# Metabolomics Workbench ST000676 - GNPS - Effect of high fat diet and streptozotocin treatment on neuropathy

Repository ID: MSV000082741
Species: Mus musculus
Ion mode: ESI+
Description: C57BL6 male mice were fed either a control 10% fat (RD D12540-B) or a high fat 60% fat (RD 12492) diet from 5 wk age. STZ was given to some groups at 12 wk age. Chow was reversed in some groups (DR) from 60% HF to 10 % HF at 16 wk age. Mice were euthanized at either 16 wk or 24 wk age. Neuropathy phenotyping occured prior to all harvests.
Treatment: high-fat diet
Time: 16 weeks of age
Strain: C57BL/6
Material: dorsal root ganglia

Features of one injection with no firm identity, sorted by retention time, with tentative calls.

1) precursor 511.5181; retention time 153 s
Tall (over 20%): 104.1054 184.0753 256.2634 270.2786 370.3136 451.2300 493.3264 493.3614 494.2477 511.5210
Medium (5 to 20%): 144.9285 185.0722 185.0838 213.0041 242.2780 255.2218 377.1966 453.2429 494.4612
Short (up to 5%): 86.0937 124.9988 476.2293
The ion at 256.2634 would be the monomer if this is a proton-bound dimer. Candidate ion formulas, none certain: C32H67N2O2+ (34% of fragment height).

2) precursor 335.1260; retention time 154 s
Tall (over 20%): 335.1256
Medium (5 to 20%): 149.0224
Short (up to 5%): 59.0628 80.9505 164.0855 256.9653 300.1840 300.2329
Ion formula probably C21H19O4+. A better scan would help confirm this.

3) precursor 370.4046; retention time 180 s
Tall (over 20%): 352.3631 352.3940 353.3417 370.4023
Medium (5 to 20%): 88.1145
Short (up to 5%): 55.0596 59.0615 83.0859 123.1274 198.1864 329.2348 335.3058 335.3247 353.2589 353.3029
Ion C24H52NO+, likely [M+H]+ of C24H51NO; structure open.

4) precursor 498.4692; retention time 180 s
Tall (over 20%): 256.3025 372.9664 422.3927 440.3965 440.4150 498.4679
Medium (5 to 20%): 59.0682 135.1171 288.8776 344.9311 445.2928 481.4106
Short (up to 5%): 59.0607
Small ions: 135.1171 C10H15+, 59.0607 C2H7N2+.

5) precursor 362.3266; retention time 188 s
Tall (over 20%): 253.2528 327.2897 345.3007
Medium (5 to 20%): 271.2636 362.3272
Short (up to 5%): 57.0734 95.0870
Probably MG 17:0, C20H40O4, as [M+NH4]+.
Peak assignments: 253.2528: C17H33O+ | 271.2636: C17H35O2+ (C3H9NO2 lost) | 327.2897: C20H39O3+ (H2O + NH3 lost) | 345.3007: C20H41O4+ (NH3 lost) | 362.3272: precursor

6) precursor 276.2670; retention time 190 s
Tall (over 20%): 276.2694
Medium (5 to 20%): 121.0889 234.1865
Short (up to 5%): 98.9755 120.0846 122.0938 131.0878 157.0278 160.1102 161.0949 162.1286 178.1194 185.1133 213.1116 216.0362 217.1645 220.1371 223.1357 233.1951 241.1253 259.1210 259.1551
Ion formula probably C19H34N+.

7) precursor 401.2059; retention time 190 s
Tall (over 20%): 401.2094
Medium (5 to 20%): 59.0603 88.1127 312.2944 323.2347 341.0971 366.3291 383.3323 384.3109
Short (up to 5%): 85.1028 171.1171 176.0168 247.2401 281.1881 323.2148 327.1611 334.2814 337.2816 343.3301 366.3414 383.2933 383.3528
Ion formula probably C22H34KO4+. This ion alone may not settle the call.

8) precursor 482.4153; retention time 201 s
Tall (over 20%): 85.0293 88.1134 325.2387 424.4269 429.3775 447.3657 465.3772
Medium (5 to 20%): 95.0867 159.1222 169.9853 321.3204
Small ions: 95.0867 C7H11+, 88.1134 C5H14N+, 85.0293 C4H5O2+.

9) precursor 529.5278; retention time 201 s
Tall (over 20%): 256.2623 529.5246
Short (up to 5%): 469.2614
Candidate ion formulas, none certain: C32H69N2O3+ (70% of fragment height). If right, neutral C32H68N2O3, [M+H]+.

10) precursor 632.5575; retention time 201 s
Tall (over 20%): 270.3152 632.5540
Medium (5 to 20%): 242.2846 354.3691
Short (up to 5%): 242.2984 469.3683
Candidate ion formulas, none certain: C40H74NO4+ (55% of fragment height).

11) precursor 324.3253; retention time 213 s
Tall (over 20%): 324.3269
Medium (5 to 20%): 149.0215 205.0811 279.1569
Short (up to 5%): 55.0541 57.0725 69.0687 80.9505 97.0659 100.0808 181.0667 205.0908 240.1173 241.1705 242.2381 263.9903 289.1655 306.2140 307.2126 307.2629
Ion formula probably C21H42NO+. The call may need more than this one scan.

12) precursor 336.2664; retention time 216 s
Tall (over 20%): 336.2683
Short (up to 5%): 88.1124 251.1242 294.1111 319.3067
Ion formula probably C24H34N+.

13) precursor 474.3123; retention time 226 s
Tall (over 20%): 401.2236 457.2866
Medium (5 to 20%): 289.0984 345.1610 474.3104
Ion formula probably C28H45NO3P+. This ion alone may not settle the call.
Peak assignments: 289.0984: C16H18O3P+ | 345.1610: C20H26O3P+ | 401.2236: C24H34O3P+ (C4H11N lost) | 457.2866: C28H42O3P+ (NH3 lost) | 474.3104: precursor

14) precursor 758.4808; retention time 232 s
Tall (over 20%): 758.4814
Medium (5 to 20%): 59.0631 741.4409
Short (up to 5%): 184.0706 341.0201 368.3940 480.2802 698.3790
Ion formula probably C44H64N5O6+. This ion alone may not settle the call.

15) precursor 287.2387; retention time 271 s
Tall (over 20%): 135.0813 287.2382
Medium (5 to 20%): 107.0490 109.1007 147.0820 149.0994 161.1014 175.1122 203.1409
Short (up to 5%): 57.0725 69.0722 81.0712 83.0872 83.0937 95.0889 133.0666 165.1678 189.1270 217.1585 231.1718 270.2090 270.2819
Small ions: 135.0813 C9H11O+.

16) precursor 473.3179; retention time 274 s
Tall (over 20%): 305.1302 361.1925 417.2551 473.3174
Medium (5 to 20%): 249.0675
Ion formula probably C29H46O3P+. Likely class: Benzene and substituted derivatives.
Possible structures for C29H45O3P [M+H]+ (probability): CC(C)(C)c1ccc(OP(C)(=O)Oc2ccc(C(C)(C)C)cc2C(C)(C)C)c(C(C)(C)C)c1: 30% | bis(2,4-ditert-butylphenyl) methyl phosphite, COP(Oc1ccc(C(C)(C)C)cc1C(C)(C)C)Oc1ccc(C(C)(C)C)cc1C(C)(C)C: 11% | Cc1cc(C(C)(C)C)c(OP(O)Oc2ccc(C(C)(C)C)cc2C(C)(C)C)c(C(C)(C)C)c1: 4% | Cc1cc(C(C)(C)C)cc(C(C)(C)C)c1OP(O)Oc1ccc(C(C)(C)C)cc1C(C)(C)C: 3% | none of these: 52%
Peak assignments: 249.0675: C13H14O3P+ | 305.1302: C17H22O3P+ | 361.1925: C21H30O3P+ | 417.2551: C25H38O3P+ (C4H8 lost) | 473.3174: precursor

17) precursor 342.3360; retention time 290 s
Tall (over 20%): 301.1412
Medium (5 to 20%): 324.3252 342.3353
Ion formula probably C21H44NO2+. Much of the strong signal is not assigned to this ion.

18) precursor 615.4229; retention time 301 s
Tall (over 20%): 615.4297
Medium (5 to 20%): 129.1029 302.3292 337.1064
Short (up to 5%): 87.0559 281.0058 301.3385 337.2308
Small ions: 129.1029 C6H13N2O+, 87.0559 C3H7N2O+.

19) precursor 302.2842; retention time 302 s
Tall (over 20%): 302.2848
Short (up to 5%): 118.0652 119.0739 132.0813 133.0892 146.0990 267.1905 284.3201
Candidate ion formulas, none certain: C21H36N+ (71% of fragment height). If right, neutral C21H35N, [M+H]+. If C21H36N+: peaks explained: 132.0813 C9H10N+, 118.0652 C8H8N+.

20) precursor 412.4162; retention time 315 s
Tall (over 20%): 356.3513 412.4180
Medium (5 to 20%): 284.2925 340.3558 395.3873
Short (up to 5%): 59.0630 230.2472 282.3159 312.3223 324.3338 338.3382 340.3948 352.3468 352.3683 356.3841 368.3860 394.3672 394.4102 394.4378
Candidate ion formulas, none certain: C26H54NO2+ (50% of fragment height). If right, neutral C26H53NO2, [M+H]+. If C26H54NO2+: fragments: 395.3873 C26H51O2+, 356.3513 C22H46NO2+, 340.3948 C23H50N+, 340.3558 C22H46NO+, 282.3159 C19H40N+, 230.2472 C14H32NO+.

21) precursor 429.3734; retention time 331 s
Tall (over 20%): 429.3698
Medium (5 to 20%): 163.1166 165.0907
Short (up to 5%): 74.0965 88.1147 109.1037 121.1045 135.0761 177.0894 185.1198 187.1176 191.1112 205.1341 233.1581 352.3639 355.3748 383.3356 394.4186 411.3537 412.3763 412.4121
Ion formula C29H49O2+; adduct and structure open. A better scan would help confirm this.

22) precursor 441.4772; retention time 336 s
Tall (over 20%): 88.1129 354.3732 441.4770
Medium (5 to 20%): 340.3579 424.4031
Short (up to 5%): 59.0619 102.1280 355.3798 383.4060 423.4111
Candidate ion formulas, none certain: C28H61N2O+ (63% of fragment height). Small ions: 88.1129 C5H14N+.
